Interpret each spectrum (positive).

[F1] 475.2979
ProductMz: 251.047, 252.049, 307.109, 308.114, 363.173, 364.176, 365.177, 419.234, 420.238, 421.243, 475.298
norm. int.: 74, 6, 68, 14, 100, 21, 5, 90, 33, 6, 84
ann: -, -, C16H20O4P+ (loss of C12H24), -, C20H28O4P+ (loss of C8H16), -, -, C24H36O4P+ (loss of C4H8), -, -, precursor
Call: Ion C28H44O4P+, likely [M+H]+ of C28H43O4P; structure open. Likely class: Organic phosphoric acids and derivatives. (p = 0.88). Observed at 8.8 min.
Ranked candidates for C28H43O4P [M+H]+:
- bis(2,4-ditert-butylphenyl) hydrogen phosphate, CC(C)(C)c1ccc(OP(=O)(O)Oc2ccc(C(C)(C)C)cc2C(C)(C)C)c(C(C)(C)C)c1, p=0.30
- bis(2,6-ditert-butylphenyl) hydrogen phosphate, CC(C)(C)c1cccc(C(C)(C)C)c1OP(=O)(O)Oc1c(C(C)(C)C)cccc1C(C)(C)C, p=0.07
- CC(C)(C)CC(C)(C)c1ccc(OP(=O)(O)Oc2ccc(C(C)(C)CC(C)(C)C)cc2)cc1, p=0.04
- bis(3,5-ditert-butylphenyl) hydrogen phosphate, CC(C)(C)c1cc(OP(=O)(O)Oc2cc(C(C)(C)C)cc(C(C)(C)C)c2)cc(C(C)(C)C)c1, p=0.03
- other, p=0.56

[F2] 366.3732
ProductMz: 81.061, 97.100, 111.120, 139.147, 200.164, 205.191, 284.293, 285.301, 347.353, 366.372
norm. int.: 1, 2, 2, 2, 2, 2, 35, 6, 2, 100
ann: -, C7H13+, -, C10H19+, -, -, C18H38NO+ (loss of C6H10), -, -, precursor
Call: Best ion formula, uncertain: C24H48NO+. (p = 0.85). Observed at 8.7 min.

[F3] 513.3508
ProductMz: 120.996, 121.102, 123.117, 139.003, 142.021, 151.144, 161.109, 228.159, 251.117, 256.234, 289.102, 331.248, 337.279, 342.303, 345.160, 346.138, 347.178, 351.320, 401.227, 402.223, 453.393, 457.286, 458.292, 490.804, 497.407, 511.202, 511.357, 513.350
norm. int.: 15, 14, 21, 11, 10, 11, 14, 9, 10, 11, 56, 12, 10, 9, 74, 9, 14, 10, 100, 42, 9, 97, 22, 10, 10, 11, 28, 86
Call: Neutral losses: C4H8 to 457.286. Low-mass fragments fit 123.117 C9H15+, 121.102 C9H13+. Observed at 8.6 min.

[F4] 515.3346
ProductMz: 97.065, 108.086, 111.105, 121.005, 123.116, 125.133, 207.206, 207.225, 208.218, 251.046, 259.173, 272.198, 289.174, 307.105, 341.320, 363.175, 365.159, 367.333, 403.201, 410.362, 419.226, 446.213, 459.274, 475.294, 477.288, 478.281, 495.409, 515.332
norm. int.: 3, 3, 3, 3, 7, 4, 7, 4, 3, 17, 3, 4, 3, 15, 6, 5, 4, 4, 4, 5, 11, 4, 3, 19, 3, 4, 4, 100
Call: Low-mass fragments fit 125.133 C9H17+, 97.065 C6H9O+. Observed at 8.7 min.

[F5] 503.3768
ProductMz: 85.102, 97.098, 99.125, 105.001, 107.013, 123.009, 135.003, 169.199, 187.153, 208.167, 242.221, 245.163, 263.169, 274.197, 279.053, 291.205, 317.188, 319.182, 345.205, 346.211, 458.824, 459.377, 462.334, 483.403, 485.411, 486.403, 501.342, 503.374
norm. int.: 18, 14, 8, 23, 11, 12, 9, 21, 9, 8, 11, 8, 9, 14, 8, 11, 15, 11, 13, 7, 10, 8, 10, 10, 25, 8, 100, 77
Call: Best ion formula, uncertain: C28H55O5S+. A better scan would help confirm this. Observed at 8.6 min.

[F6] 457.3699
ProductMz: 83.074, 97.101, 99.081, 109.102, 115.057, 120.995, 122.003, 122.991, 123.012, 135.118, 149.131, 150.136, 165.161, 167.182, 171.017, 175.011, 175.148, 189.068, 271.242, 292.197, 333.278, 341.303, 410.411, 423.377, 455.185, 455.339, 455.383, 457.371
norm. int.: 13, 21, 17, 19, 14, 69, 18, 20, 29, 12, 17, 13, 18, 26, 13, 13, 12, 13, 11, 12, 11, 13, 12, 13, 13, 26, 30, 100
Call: Low-mass fragments fit 109.102 C8H13+, 99.081 C6H11O+, 97.101 C7H13+. Observed at 8.7 min.

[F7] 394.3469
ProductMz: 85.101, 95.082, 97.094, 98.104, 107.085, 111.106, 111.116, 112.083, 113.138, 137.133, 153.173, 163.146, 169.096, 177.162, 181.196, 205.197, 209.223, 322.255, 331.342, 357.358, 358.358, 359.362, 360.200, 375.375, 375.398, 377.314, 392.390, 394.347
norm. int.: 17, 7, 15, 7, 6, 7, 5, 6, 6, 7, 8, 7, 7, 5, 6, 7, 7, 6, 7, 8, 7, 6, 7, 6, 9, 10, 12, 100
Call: Low-mass fragments fit 137.133 C10H17+, 111.116 C8H15+, 107.085 C8H11+, 85.101 C6H13+. Observed at 8.8 min.

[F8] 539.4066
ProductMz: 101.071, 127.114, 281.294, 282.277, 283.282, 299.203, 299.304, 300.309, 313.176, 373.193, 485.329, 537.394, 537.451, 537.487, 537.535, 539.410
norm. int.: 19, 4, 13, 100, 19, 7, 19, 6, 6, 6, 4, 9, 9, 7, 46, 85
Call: Best ion formula, uncertain: C33H56NaO4+. Another ion of the same compound would help confirm this. Some main peaks are unassigned, so the spectrum may be mixed. Observed at 8.8 min.

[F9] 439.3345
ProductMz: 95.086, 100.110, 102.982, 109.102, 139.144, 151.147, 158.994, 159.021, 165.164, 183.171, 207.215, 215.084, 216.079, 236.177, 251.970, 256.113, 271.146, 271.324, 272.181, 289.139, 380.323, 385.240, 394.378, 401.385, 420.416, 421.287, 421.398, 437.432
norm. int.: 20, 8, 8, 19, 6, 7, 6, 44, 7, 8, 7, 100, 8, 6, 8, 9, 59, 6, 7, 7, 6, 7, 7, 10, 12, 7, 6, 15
ann: C7H11+, -, -, C8H13+, -, C11H19+, -, C6H8O3P+, C12H21+, -, -, -, -, -, -, -, C14H24O3P+ (loss of C12H24), -, -, -, -, -, -, -, -, -, -, -
Call: Best ion formula, uncertain: C26H48O3P+. (p = 0.78). Observed at 8.8 min.
Ranked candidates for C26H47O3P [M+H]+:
- didecyl phenyl phosphite, CCCCCCCCCCOP(OCCCCCCCCCC)Oc1ccccc1, p=0.05
- (4-tert-butylphenyl) bis(2-ethylhexyl) phosphite, CCCCC(CC)COP(OCC(CC)CCCC)Oc1ccc(C(C)(C)C)cc1, p=0.04
- [dodecoxy(2,4,4-trimethylpentoxy)phosphoryl]benzene, CCCCCCCCCCCCOP(=O)(OCC(C)CC(C)(C)C)c1ccccc1, p=0.03
- other, p=0.88

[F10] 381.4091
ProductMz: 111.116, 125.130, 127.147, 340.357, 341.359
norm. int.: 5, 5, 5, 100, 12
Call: Best ion formula, uncertain: C26H53O+. A better scan would help confirm this. Some main peaks are unassigned, so the spectrum may be mixed. Observed at 8.9 min.

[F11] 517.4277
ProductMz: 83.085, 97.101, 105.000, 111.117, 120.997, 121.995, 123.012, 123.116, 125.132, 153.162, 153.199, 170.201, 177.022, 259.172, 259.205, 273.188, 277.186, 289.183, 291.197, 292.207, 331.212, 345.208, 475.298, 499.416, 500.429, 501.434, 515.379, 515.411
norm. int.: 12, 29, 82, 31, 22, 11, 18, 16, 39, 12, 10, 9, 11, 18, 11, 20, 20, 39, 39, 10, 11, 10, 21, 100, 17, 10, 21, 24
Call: Best ion formula, uncertain: C33H57O4+. A better scan would help confirm this. Observed at 8.8 min.

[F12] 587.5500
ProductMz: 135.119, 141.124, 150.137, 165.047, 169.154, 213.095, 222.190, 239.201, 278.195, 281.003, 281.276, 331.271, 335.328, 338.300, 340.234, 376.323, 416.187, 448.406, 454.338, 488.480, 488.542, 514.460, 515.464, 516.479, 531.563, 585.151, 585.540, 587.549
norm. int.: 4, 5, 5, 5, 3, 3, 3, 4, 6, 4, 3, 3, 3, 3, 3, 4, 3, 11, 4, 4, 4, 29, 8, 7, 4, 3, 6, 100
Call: The ion is C36H72N2NaO2+. Another ion of the same compound would help confirm this. Observed at 8.6 min.

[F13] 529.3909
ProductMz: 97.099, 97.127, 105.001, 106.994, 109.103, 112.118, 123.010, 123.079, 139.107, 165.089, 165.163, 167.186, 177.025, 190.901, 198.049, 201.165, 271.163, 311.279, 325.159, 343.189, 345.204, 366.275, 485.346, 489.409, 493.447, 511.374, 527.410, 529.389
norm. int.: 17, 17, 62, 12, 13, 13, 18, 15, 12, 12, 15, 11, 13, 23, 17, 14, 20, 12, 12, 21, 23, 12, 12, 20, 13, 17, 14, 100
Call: Best ion formula, uncertain: C33H53O5+. Some main peaks are unassigned, so the spectrum may be mixed. Observed at 8.7 min.

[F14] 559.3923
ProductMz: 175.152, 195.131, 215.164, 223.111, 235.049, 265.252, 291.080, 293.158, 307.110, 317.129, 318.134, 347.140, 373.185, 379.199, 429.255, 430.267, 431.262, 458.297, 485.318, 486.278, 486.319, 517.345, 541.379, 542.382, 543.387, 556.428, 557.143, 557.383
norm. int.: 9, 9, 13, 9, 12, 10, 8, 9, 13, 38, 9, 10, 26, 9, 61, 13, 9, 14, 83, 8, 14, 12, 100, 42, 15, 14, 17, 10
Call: Formula candidates: C36H51N2O3+ 0.43. Neutral losses: H2O to 541.379, C3H6 to 517.345. Observed at 8.7 min.

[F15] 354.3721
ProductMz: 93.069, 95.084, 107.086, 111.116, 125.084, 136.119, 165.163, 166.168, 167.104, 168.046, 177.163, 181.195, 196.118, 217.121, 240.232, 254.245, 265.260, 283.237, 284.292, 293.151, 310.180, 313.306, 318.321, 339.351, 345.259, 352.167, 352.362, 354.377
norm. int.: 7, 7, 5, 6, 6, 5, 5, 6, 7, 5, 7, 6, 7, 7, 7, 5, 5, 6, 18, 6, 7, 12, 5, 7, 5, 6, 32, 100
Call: Low-mass fragments fit 111.116 C8H15+, 107.086 C8H11+. Observed at 8.6 min.

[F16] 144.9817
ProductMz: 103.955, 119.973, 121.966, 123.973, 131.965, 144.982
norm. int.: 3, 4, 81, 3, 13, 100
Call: Reads as iron adduct ion (FeC3H7NO2+). A better scan would help confirm this. (p = 0.92). Observed at 8.6 min.

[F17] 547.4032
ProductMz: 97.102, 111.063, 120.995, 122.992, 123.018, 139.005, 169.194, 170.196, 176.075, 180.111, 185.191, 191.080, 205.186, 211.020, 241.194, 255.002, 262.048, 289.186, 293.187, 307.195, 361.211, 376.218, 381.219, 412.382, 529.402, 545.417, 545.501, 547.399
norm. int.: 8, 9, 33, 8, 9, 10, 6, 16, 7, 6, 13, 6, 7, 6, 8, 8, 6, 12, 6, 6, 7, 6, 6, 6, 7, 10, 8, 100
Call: Best ion formula, uncertain: C30H59O6S+. Observed at 8.7 min.

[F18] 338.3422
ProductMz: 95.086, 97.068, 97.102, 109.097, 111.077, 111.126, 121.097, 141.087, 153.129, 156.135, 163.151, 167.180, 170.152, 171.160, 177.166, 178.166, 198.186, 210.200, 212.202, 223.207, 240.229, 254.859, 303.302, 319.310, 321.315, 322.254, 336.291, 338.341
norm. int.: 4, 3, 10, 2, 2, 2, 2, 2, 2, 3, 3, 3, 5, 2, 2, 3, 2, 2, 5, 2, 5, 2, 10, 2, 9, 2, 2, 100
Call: Probably FA 22:1 amide, C22H43NO, as [M+H]+. Observed at 8.8 min.

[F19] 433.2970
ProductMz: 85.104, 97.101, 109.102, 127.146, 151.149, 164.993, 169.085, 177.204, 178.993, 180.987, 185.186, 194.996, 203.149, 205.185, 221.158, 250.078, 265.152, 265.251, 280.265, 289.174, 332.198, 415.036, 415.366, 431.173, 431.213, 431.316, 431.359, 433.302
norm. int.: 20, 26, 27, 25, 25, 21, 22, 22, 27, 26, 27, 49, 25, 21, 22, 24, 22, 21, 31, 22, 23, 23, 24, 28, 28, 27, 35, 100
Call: Low-mass fragments fit 151.149 C11H19+, 109.102 C8H13+, 97.101 C7H13+. Observed at 8.7 min.

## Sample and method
Sample origin: Homo sapiens
Mass spectrometer: maXis
Sample: method: C18 reverse phase, ESI positive, maXis; material: saliva; clinical group: healthy, caries free; extract: methanol-water (4:1); dentition stage: Mixed
Study: Children Saliva
Tags: Saliva Childhood Caries Health
Accession: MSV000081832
